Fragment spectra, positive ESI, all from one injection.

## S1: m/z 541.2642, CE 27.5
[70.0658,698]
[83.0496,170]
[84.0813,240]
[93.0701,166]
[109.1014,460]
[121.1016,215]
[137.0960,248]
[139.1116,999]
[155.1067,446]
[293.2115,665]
By mass alone: 155.1067 C9H15O2+, 139.1116 C9H15O+, 137.0960 C9H13O+, 121.1016 C9H13+, 109.1014 C8H13+, 93.0701 C7H9+, 84.0813 C5H10N+, 83.0496 C5H7O+. No formula scored well. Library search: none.

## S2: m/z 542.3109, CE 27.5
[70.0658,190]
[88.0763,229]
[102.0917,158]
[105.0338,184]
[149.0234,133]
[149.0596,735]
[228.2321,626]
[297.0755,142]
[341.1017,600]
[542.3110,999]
Formula candidates: C31H44NO7+, score 0.76. Under C31H44NO7+: peaks explained: 341.1017 C19H17O6+, 297.0755 C17H13O5+, 228.2321 C14H30NO+, 149.0596 C9H9O2+, 149.0234 C8H5O3+, 105.0338 C7H5O+, 102.0917 C5H12NO+, 88.0763 C4H10NO+, 70.0658 C4H8N+. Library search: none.

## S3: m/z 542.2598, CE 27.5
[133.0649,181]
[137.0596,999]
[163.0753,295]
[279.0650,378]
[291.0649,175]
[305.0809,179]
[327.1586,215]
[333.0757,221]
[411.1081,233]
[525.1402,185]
Ion C26H40NO11+, likely [M+NH4]+ of C26H36O11; structure open. (p = 0.89).
Chance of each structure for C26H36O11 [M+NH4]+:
  Secoisolariciresinol monoglucoside, COc1cc(CC(CO)C(COC2OC(CO)C(O)C(O)C2O)Cc2ccc(O)c(OC)c2)ccc1O (33%)
  COc1cc(CC(CO)C(CO)Cc2ccc(OC3OC(CO)C(O)C(O)C3O)c(OC)c2)ccc1O (5%)
  COc1cc(CCC(OC2OC(CO)C(O)C(O)C2O)C(O)CCCc2ccc(O)c(O)c2)ccc1O (4%)
  none of these (58%)
Annotated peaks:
  133.0649 C9H9O+
  137.0596 C8H9O2+
  163.0753 C10H11O2+
  279.0650 C17H11O4+
  291.0649 C18H11O4+

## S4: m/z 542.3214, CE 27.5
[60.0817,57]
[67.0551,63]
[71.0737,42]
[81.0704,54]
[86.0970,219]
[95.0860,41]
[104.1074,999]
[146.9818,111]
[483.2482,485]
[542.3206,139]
Ion C26H50NNaO7P+, likely [M+Na]+ of C26H50NO7P; structure open. (p = 0.97).
Annotated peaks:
  60.0817 C3H10N+
  67.0551 C5H7+
  81.0704 C6H9+
  86.0970 C5H12N+
  95.0860 C7H11+
  104.1074 C5H14NO+
  146.9818 C2H5NaO4P+
  483.2482 C23H41NaO7P+ (loss of C3H9N)
  542.3206 C26H50NNaO7P+ precursor

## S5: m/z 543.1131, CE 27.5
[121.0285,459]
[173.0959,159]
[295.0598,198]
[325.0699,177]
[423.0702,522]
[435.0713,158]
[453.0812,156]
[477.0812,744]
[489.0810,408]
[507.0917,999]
No formula scored well. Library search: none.

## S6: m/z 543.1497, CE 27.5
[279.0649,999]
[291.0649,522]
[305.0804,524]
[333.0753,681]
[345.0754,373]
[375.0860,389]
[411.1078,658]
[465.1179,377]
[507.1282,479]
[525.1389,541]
Best ion formula, uncertain: C27H27O12+. (p = 0.78).
Annotated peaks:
  279.0649 C17H11O4+
  291.0649 C18H11O4+
  375.0860 C22H15O6+ (loss of C5H12O6)
  411.1078 C22H19O8+ (loss of C5H8O4)
  465.1179 C25H21O9+ (loss of C2H6O3)
  507.1282 C27H23O10+ (loss of 2 H2O)
  525.1389 C27H25O11+ (loss of H2O)

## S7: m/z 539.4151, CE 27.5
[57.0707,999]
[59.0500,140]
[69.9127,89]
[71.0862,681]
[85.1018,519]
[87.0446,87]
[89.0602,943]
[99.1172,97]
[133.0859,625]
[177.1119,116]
Likely Octaethylene glycol monododecyl ether, CCCCCCCCCCCCOCCOCCOCCOCCOCCOCCOCCOCCO or a close isomer (C28H58O9, [M+H]+). Likely class: Organooxygen compounds. (p = 0.70).
Chance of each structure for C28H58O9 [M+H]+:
  Octaethylene glycol monododecyl ether, CCCCCCCCCCCCOCCOCCOCCOCCOCCOCCOCCOCCO (70%)
  none of these (30%)
Annotated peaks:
  57.0707 C4H9+
  59.0500 C3H7O+
  71.0862 C5H11+
  85.1018 C6H13+
  87.0446 C4H7O2+
  89.0602 C4H9O2+
  99.1172 C7H15+
  133.0859 C6H13O3+
  177.1119 C8H17O4+

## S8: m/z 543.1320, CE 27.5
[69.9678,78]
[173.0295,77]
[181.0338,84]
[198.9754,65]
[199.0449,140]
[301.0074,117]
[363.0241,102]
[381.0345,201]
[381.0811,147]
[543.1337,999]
Losses from the precursor: C6H10O5 to 381.0811. No formula scored well. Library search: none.

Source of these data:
Species named by the depositors: Passiflora edulis
Acquired on: Q Exactive
Project: Reference metabolome of Passiflora edulis, several tissues, redundant spectra removed
